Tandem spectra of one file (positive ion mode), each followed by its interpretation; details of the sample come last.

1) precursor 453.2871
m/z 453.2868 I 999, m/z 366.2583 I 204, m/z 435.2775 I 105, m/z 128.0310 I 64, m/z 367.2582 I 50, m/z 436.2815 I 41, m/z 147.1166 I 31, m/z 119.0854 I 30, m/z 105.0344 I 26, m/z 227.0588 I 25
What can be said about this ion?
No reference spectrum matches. Formula: undetermined. Mass differences fit H2O to 435.2775. It comes off at 395 s.

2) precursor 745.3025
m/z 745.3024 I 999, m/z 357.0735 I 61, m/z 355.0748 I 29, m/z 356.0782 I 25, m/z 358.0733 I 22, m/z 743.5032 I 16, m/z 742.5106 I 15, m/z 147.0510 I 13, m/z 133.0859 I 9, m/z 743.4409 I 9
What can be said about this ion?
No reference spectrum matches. Formula candidates: C33H49N2O17+ 0.09. It comes off at 503 s.

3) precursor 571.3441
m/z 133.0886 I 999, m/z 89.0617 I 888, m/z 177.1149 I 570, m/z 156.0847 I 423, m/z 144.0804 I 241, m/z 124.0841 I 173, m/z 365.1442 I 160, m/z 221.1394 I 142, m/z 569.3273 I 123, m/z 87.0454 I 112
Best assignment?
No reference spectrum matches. Formula: undetermined. Fragments with one fitting formula: 89.0617 C4H9O2+, 87.0454 C4H7O2+. Possible markers: 89.0617 (polyethylene glycol unit). It comes off at 242 s.

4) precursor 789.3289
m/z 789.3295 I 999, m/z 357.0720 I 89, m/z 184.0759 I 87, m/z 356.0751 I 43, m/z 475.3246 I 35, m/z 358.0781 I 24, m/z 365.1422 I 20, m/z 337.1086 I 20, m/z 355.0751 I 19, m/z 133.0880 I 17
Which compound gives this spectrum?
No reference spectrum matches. Formula: undetermined. It comes off at 501 s.

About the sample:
Species: Homo sapiens
MS platform: maXis
Preparation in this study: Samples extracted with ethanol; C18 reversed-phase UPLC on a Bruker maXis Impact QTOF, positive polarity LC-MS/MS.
Clinical group: healthy late preterm infant
Material: feces
Method: C18 RP-UPLC maXis Impact positive mode
Accession: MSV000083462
